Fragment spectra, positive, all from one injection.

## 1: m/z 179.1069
73.029 / 69% <C3H5O2+>; 89.060 / 33%; 91.054 / 21% <C7H7+ (C4H8O2 lost)>; 105.034 / 17% <C7H5O+ (C4H10O lost)>; 107.070 / 14%; 111.969 / 77%; 119.086 / 81% <C9H11+ (C2H4O2 lost)>; 121.065 / 18% <C8H9O+ (C3H6O lost)>; 121.101 / 28% <C9H13+ (C2H2O2 lost)>; 123.081 / 23% <C8H11O+ (C3H4O lost)>; 125.060 / 18% <C7H9O2+ (C4H6 lost)>; 129.979 / 26%; 133.101 / 28% <C10H13+ (CH2O2 lost)>; 134.097 / 18%; 137.084 / 19%; 137.096 / 26% <C9H13O+ (C2H2O lost)>; 139.963 / 17%; 157.974 / 18%; 161.096 / 20% <C11H13O+ (H2O lost)>; 163.112 / 24%; 165.012 / 100%; 179.107 / 22% <C11H15O2+ precursor>
What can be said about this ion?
Composition C11H15O2+; not identified further. (p = 0.99). RT = 2.7 min.
Structure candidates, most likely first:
  Loliolide, CC1(C)CC(O)CC2(C)OC(=O)C=C12 as [M+H-H2O]+ 0.26
  CC12CCC(=O)C=C1CCCC2=O as [M+H]+ 0.07
  4,7a-dimethyl-2,3,6,7-tetrahydroindene-1,5-dione, CC1=C2CCC(=O)C2(C)CCC1=O as [M+H]+ 0.04
  not listed 0.63

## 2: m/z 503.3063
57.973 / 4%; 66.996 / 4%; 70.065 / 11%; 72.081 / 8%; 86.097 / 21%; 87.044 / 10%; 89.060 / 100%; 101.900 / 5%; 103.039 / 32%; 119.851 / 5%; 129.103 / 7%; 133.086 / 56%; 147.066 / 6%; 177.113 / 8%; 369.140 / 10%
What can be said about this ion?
Small ions: 133.086 C6H13O3+, 129.103 C6H13N2O+, 103.039 C4H7O3+, 89.060 C4H9O2+, 87.044 C4H7O2+, 86.097 C5H12N+, 72.081 C4H10N+, 70.065 C4H8N+. RT = 2.7 min

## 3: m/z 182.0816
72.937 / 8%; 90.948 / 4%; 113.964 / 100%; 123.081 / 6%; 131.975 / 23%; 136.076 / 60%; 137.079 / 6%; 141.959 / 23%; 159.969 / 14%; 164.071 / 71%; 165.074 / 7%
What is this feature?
Tentative composition C9H12NO3+. Much of the strong signal is not assigned to this ion. RT = 2.7 min

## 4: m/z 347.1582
84.081 / 2% <C5H10N+>; 86.096 / 2% <C5H12N+>; 120.081 / 5% <C8H10N+>; 135.056 / 9% <C7H7N2O+>; 136.076 / 3% <C8H10NO+>; 148.073 / 4% <C7H11NNaO+>; 148.112 / 1%; 150.091 / 3% <C9H12NO+>; 151.099 / 3%; 166.087 / 5% <C9H12NO2+>; 168.102 / 21% <C9H14NO2+>; 169.086 / 1%; 169.105 / 2%; 181.007 / 1%; 204.063 / 37% <C9H11NNaO3+>; 205.067 / 5%; 214.054 / 4%; 222.074 / 3% <C9H13NNaO4+>; 284.140 / 7%; 311.092 / 1%; 329.149 / 2%; 347.158 / 100% <C16H24N2NaO5+ precursor>
Annotation?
Tentative composition C16H24N2NaO5+. A better scan would help confirm this. (p = 0.77). RT = 2.7 min

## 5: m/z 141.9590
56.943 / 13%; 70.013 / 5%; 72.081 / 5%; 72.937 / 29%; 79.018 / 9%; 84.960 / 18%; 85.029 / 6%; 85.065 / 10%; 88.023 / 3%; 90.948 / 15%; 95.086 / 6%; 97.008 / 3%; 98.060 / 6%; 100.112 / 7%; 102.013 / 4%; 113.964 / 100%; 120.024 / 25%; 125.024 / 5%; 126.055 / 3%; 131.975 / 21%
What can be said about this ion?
Likely inorganic or metal-containing ion. (p = 0.80). RT = 2.7 min

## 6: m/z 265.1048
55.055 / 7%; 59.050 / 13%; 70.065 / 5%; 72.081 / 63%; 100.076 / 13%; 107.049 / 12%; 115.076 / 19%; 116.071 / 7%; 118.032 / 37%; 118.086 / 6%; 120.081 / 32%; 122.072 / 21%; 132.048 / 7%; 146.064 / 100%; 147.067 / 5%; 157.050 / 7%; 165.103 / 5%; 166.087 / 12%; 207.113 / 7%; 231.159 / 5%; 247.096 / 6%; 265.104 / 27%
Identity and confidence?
Formula candidates: C10H21N2O2S2+ (score 0.30, explains 74%). Small ions: 157.050 C7H9O4+, 122.072 C6H8N3+, 120.081 C8H10N+, 118.086 C5H12NO2+, 116.071 C5H10NO2+, 115.076 C6H11O2+, 107.049 C7H7O+, 100.076 C5H10NO+, 72.081 C4H10N+, 59.050 C3H7O+, 55.055 C4H7+. RT = 2.7 min

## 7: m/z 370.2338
55.055 / 6% <C4H7+>; 83.086 / 15% <C6H11+>; 126.092 / 100% <C7H12NO+>; 127.095 / 9%; 164.071 / 6% <C9H10NO2+>; 165.055 / 4% <C9H9O3+>; 182.082 / 14% <C9H12NO3+>; 183.066 / 4% <C9H11O4+>; 200.092 / 6% <C9H14NO4+>; 208.097 / 5% <C11H14NO3+>; 226.108 / 3%; 325.176 / 15% <C16H25N2O5+ (C2H7N lost)>; 326.179 / 4%
Annotation?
Tentative composition C18H32N3O5+. Another ion of the same compound would help confirm this. (p = 0.57). RT = 2.7 min

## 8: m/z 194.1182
58.066 / 12% <C3H8N+>; 73.029 / 13% <C3H5O2+>; 85.946 / 11%; 89.060 / 100%; 93.070 / 11% <C7H9+>; 95.086 / 11% <C7H11+ (C4H5NO2 lost)>; 126.972 / 13%; 131.951 / 18%; 133.086 / 23%; 135.045 / 37% <C8H7O2+ (C3H9N lost)>; 135.117 / 19% <C10H15+ (CHNO2 lost)>; 138.067 / 37%; 141.971 / 11%; 142.979 / 17%; 149.060 / 10% <C9H9O2+ (C2H7N lost)>; 149.962 / 18%; 150.092 / 11% <C9H12NO+ (C2H4O lost)>; 166.123 / 12% <C10H16NO+ (CO lost)>; 168.029 / 15%; 170.973 / 21%; 172.978 / 14%; 194.118 / 96% <C11H16NO2+ precursor>
What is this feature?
Tentative composition C11H16NO2+. (p = 0.53). RT = 2.7 min

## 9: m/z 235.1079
69.034 / 2%; 86.096 / 5%; 113.060 / 71% <C6H9O2+>; 126.128 / 5%; 147.092 / 10% <C9H11N2+ (C3H4O3 lost)>; 161.107 / 3% <C10H13N2+ (C2H2O3 lost)>; 173.072 / 3% <C10H9N2O+ (C2H6O2 lost)>; 189.103 / 11% <C11H13N2O+ (CH2O2 lost)>; 191.082 / 47% <C10H11N2O2+ (C2H4O lost)>; 192.085 / 6%; 217.097 / 67% <C12H13N2O2+ (H2O lost)>; 218.101 / 8%; 235.108 / 100% <C12H15N2O3+ precursor>
Best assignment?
Tentatively 4-(2-hydroxyethyl)-6,7-dimethyl-1H-quinoxaline-2,3-dione, Cc1cc2[nH]c(=O)c(=O)n(CCO)c2cc1C (C12H14N2O3, [M+H]+). (p = 0.52). RT = 2.8 min.
Structure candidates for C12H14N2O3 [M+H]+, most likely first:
  4-(2-hydroxyethyl)-6,7-dimethyl-1H-quinoxaline-2,3-dione, Cc1cc2[nH]c(=O)c(=O)n(CCO)c2cc1C 0.52
  not listed 0.48

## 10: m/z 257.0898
55.055 / 3% <C4H7+>; 70.065 / 21% <C4H8N+>; 72.081 / 6% <C4H10N+>; 86.097 / 3%; 89.060 / 3%; 97.101 / 7%; 98.060 / 4% <C5H8NO+>; 107.086 / 2% <C8H11+>; 116.071 / 46% <C5H10NO2+>; 125.097 / 4% <C8H13O+>; 126.055 / 2% <C6H8NO2+>; 133.086 / 2%; 138.092 / 3% <C8H12NO+>; 142.087 / 2% <C7H12NO2+>; 183.113 / 5%; 194.155 / 2%; 212.128 / 2%; 215.080 / 2% <C10H12N2NaO2+ (C2H2O lost)>; 240.160 / 38%; 241.164 / 2%; 242.105 / 5%; 257.090 / 100% <C12H14N2NaO3+ precursor>
What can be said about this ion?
Tentative composition C12H14N2NaO3+. Another ion of the same compound would help confirm this. (p = 0.87). RT = 2.8 min

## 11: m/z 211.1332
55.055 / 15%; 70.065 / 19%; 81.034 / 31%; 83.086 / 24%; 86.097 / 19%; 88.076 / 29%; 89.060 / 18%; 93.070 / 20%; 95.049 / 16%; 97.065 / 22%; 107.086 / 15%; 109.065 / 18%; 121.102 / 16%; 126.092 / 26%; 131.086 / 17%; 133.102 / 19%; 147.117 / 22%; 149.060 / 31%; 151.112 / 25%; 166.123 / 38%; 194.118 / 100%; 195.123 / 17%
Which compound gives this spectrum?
Precursor loses C2H4O2 to 151.112, CH2O2 + H2O to 147.117. Small ions: 166.123 C10H16NO+, 151.112 C10H15O+, 147.117 C11H15+, 133.102 C10H13+, 121.102 C9H13+, 109.065 C7H9O+, 107.086 C8H11+, 97.065 C6H9O+, 95.049 C6H7O+, 93.070 C7H9+, 89.060 C4H9O2+, 88.076 C4H10NO+, 86.097 C5H12N+, 83.086 C6H11+, 81.034 C5H5O+, 55.055 C4H7+. RT = 2.8 min

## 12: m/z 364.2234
86.097 / 4% <C5H12N+>; 87.055 / 4% <C3H7N2O+>; 89.060 / 5%; 108.081 / 7% <C7H10N+>; 120.081 / 6% <C8H10N+>; 126.092 / 5% <C7H12NO+>; 140.017 / 12%; 150.092 / 4% <C9H12NO+>; 165.055 / 5% <C9H9O3+>; 166.086 / 6% <C9H12NO2+>; 168.102 / 18% <C9H14NO2+>; 173.129 / 16% <C8H17N2O2+>; 182.027 / 5%; 194.105 / 4% <C10H14N2O2+•>; 201.124 / 6% <C9H17N2O3+>; 207.113 / 6% <C11H15N2O2+>; 221.128 / 6% <C12H17N2O2+>; 239.139 / 24% <C12H19N2O3+>; 273.123 / 6%; 303.171 / 4% <C17H23N2O3+ (C2H7NO lost)>; 319.129 / 10%; 364.223 / 100% <C19H30N3O4+ precursor>
Annotation?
Ion C19H30N3O4+, likely [M+H]+ of C19H29N3O4; structure open. A better scan would help confirm this. (p = 0.81). RT = 2.8 min

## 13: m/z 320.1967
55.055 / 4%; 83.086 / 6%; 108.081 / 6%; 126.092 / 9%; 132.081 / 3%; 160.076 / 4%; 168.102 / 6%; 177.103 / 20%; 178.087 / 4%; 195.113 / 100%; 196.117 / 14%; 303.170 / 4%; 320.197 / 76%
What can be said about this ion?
Formula candidates: C17H26N3O3+ (score 0.87, explains 86%). The first would be C17H25N3O3 as [M+H]+. Assuming C17H26N3O3+: assigned ions: 195.113 C10H15N2O2+, 177.103 C10H13N2O+, 168.102 C9H14NO2+, 126.092 C7H12NO+, 108.081 C7H10N+, 83.086 C6H11+. RT = 2.8 min

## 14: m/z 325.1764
55.055 / 12% <C4H7+>; 73.029 / 8% <C3H5O2+>; 80.055 / 6%; 83.086 / 23% <C6H11+>; 89.060 / 28% <C4H9O2+>; 102.068 / 4%; 126.092 / 100% <C7H12NO+>; 127.095 / 8%; 133.086 / 14% <C6H13O3+>; 136.076 / 7% <C8H10NO+>; 137.060 / 3%; 147.059 / 4%; 164.071 / 38% <C9H10NO2+>; 165.055 / 6% <C9H9O3+>; 165.074 / 4%; 182.082 / 31% <C9H12NO3+>; 183.065 / 4%; 195.063 / 7%; 200.092 / 5% <C9H14NO4+>; 263.162 / 35%; 264.165 / 6%; 307.152 / 9%
Identity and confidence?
Tentative composition C16H25N2O5+. (p = 0.58). RT = 2.8 min

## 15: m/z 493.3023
84.081 / 22% <C5H10N+>; 86.097 / 26% <C5H12N+>; 123.092 / 11% <C7H11N2+>; 128.071 / 10% <C6H10NO2+>; 157.097 / 10% <C7H13N2O2+>; 166.086 / 26% <C9H12NO2+>; 180.102 / 29% <C10H14NO2+>; 194.118 / 13% <C11H16NO2+>; 195.113 / 83% <C10H15N2O2+>; 224.128 / 9% <C12H18NO3+>; 259.144 / 10% <C15H19N2O2+>; 278.162 / 28% <C15H22N2O3+•>; 291.170 / 11%; 301.155 / 12% <C17H21N2O3+>; 303.170 / 24% <C17H23N2O3+>; 320.197 / 52% <C17H26N3O3+>; 323.184 / 100% <C16H25N3O4+•>; 324.188 / 17%; 384.228 / 20% <C22H30N3O3+>; 447.260 / 88% <C23H35N4O5+ (C2H6O lost)>; 448.263 / 25%; 493.304 / 52% <C25H41N4O6+ precursor>
Annotation?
Tentative composition C25H41N4O6+. Another ion of the same compound would help confirm this. (p = 0.70). RT = 2.8 min
